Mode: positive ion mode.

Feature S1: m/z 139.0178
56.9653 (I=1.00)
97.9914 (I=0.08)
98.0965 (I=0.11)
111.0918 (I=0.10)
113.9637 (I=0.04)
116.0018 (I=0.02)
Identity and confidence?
Reads as calcium adduct ion (CaC4H7N2O+). This scan alone may not settle the call. Observed at 7.3 min.

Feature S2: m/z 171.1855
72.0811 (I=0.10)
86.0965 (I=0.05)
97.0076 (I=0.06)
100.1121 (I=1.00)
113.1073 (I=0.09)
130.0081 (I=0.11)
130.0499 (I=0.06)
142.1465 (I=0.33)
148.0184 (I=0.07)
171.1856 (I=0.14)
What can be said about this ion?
Likely formula C10H22N2 ([M+H]+, ion C10H23N2+). Observed at 7.5 min.
Peak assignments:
  72.0811: C4H10N+ (loss of C6H13N)
  86.0965: C5H12N+ (loss of C5H11N)
  100.1121: C6H14N+ (loss of C4H9N)
  113.1073: C6H13N2+ (loss of C4H10)
  171.1856: C10H23N2+ (precursor)

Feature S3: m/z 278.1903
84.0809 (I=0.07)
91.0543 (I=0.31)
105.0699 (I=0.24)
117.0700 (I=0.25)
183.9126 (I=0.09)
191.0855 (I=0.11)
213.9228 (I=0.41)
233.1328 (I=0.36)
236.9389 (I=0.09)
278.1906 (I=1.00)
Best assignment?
Composition C20H24N+; not identified further. Likely class: Dibenzocycloheptenes. Observed at 7.5 min.
Peak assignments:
  84.0809: C5H10N+
  91.0543: C7H7+
  105.0699: C8H9+
  117.0700: C9H9+
  191.0855: C15H11+ (loss of C5H13N)
  233.1328: C18H17+ (loss of C2H7N)
  278.1906: C20H24N+ (precursor)

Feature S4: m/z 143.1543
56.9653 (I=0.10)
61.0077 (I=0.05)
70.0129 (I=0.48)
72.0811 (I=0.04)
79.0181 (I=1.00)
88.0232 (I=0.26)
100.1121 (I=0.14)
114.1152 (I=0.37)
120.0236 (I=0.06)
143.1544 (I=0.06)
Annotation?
Best ion formula, uncertain: C8H19N2+. The call may need more than this one scan. Much of the strong signal is not assigned to this ion. Observed at 7.5 min.

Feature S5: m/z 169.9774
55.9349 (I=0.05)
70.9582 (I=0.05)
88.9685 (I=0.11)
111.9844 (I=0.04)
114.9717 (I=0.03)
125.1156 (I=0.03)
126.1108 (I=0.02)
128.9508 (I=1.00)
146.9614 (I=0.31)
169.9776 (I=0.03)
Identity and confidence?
Reads as inorganic or metal-containing ion. Observed at 7.7 min.

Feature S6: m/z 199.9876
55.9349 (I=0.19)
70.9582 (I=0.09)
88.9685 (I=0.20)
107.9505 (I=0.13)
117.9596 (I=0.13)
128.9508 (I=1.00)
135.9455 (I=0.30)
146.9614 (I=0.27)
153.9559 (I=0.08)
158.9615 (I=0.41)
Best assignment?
Reads as inorganic or metal-containing ion. Observed at 7.7 min.

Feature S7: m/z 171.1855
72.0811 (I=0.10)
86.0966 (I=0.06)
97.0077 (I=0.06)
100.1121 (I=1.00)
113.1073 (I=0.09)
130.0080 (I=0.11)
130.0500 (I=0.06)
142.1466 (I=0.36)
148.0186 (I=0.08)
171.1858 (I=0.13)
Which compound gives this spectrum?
Likely formula C10H22N2 ([M+H]+, ion C10H23N2+). Observed at 7.8 min.
Peak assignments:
  72.0811: C4H10N+ (loss of C6H13N)
  86.0966: C5H12N+ (loss of C5H11N)
  100.1121: C6H14N+ (loss of C4H9N)
  113.1073: C6H13N2+ (loss of C4H10)
  171.1858: C10H23N2+ (precursor)

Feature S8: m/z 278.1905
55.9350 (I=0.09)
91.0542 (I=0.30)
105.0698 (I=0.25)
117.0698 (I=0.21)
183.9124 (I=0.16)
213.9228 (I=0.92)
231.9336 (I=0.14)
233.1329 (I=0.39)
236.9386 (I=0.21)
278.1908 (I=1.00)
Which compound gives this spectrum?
Composition C20H24N+; not identified further. Observed at 7.9 min.

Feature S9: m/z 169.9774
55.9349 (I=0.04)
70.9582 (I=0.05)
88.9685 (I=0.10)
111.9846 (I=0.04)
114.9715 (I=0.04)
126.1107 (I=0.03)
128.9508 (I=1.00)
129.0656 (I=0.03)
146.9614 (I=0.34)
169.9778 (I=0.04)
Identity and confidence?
Reads as inorganic or metal-containing ion. Observed at 8.0 min.

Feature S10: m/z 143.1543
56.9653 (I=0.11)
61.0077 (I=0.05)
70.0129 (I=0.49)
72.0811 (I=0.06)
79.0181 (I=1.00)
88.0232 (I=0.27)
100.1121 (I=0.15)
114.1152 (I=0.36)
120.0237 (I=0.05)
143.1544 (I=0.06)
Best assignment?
Best ion formula, uncertain: C8H19N2+. The call may need more than this one scan. Much of the strong signal is not assigned to this ion. Observed at 8.1 min.

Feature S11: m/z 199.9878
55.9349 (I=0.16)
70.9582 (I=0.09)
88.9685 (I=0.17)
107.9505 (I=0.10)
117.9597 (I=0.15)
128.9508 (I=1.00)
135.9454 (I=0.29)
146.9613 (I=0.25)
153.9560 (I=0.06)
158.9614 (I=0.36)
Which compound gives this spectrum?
Reads as inorganic or metal-containing ion. Observed at 8.1 min.

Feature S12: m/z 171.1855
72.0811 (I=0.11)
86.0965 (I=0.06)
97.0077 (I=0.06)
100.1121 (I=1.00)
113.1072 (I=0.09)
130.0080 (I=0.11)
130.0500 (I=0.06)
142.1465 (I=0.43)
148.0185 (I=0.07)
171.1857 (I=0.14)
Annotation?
Likely formula C10H22N2 ([M+H]+, ion C10H23N2+). Observed at 8.2 min.
Peak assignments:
  72.0811: C4H10N+ (loss of C6H13N)
  86.0965: C5H12N+ (loss of C5H11N)
  100.1121: C6H14N+ (loss of C4H9N)
  113.1072: C6H13N2+ (loss of C4H10)
  171.1857: C10H23N2+ (precursor)

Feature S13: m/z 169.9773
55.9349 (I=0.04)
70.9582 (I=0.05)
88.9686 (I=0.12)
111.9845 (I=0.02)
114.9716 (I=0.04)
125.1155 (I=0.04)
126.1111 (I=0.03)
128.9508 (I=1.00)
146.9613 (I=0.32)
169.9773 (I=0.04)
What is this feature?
Reads as inorganic or metal-containing ion. Observed at 8.4 min.

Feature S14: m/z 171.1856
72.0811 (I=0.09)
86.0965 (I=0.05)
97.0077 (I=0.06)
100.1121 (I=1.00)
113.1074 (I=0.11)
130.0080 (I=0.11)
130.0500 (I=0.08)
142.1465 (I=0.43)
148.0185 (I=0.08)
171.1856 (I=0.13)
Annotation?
Likely formula C10H22N2 ([M+H]+, ion C10H23N2+). Observed at 8.5 min.
Peak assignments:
  72.0811: C4H10N+ (loss of C6H13N)
  86.0965: C5H12N+ (loss of C5H11N)
  100.1121: C6H14N+ (loss of C4H9N)
  113.1074: C6H13N2+ (loss of C4H10)
  171.1856: C10H23N2+ (precursor)

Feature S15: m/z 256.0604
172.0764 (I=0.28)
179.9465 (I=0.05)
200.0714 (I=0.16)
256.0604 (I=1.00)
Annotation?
Best ion formula, uncertain: C14H10NO4+. Observed at 8.6 min.
Chance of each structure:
  Cc1cc(=O)oc2c3c(ccc12)OCc1conc1-3 as [M+H]+ 0.08
  Nebicapone, O=C(Cc1ccccc1)c1cc(O)c(O)c([N+](=O)[O-])c1 as [M+H-H2O]+ 0.05
  5,7-dihydroxy-3-pyridin-3-ylchromen-2-one, O=c1oc2cc(O)cc(O)c2cc1-c1cccnc1 as [M+H]+ 0.04
  7,8-dihydroxy-3-pyridin-2-ylchromen-2-one, O=c1oc2c(O)c(O)ccc2cc1-c1ccccn1 as [M+H]+ 0.03
  not listed 0.80
Peak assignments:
  172.0764: C11H10NO+ (loss of C3O3)
  200.0714: C12H10NO2+ (loss of C2O2)
  256.0604: C14H10NO4+ (precursor)

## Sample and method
Instrument: Q Exactive
Study design: Three Paenibacillus species were grown in spent coffee grounds and sampled over an 8-day incubation. Uninoculated coffee grounds and culture medium blanks serve as controls to see how each bacterium changes the coffee metabolome.
Method: C18 positive mode Q Exactive
Run type: pooled QC
Data set: Paenibacillus in spent coffee grounds
Keywords: Paenibacillus, Coffee, Food
